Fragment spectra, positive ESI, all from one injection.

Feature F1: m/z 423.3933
81.068 6 C6H9+
83.086 6 C6H11+
95.085 15 C7H11+
107.085 9 C8H11+
109.100 17 C8H13+
121.099 10
123.116 23 C9H15+
135.116 15 C10H15+
137.132 12 C10H17+
147.116 9 C11H15+
149.130 24 C11H17+
163.147 20 C12H19+
177.164 9 C13H21+
189.166 10
191.177 23 C14H23+
203.178 30 C15H23+
204.178 6
205.193 26 C15H25+
206.196 8
217.192 18 C16H25+
219.209 22 C16H27+
231.206 12
245.222 11
257.223 6 C19H29+ loss of C12H22
271.236 6
299.270 16 C22H35+ loss of C9H16
339.301 13 C25H39+ loss of C6H12
423.397 100 precursor
Best ion formula, uncertain: C31H51+. A better scan would help confirm this. Estimated probability 0.78. Retention 15.5 min.

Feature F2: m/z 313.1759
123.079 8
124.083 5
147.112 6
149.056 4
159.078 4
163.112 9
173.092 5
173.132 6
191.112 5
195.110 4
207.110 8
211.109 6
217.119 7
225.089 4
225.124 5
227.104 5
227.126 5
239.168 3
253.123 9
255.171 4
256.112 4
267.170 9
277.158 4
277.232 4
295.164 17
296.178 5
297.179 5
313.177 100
Best ion formula, uncertain: C20H25O3+. A better scan would help confirm this. Retention 15.5 min.

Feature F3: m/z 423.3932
81.071 9 C6H9+
95.087 19 C7H11+
97.102 6 C7H13+
107.084 7 C8H11+
109.101 21 C8H13+
121.101 15 C9H13+
123.116 22 C9H15+
135.115 21 C10H15+
137.132 18 C10H17+
147.113 9
149.130 32 C11H17+
161.131 7 C12H17+
163.146 16 C12H19+
175.144 10
177.162 18 C13H21+
189.162 8 C14H21+
191.180 26 C14H23+
203.177 32 C15H23+
204.181 8
205.193 39 C15H25+
217.196 27 C16H25+
219.209 25 C16H27+
231.207 23
245.222 14
271.239 7 C20H31+ loss of C11H20
299.267 16
339.301 11 C25H39+ loss of C6H12
423.396 100 precursor
Best ion formula, uncertain: C31H51+. A better scan would help confirm this. Estimated probability 0.77. Retention 15.5 min.

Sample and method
MS platform: Maxis II q-TOF
Preparation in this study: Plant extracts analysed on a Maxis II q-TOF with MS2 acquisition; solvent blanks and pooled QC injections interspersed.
Run type: pooled QC
Title: Various plant parts
Tags: Euphorbia, LC-MS
Accession: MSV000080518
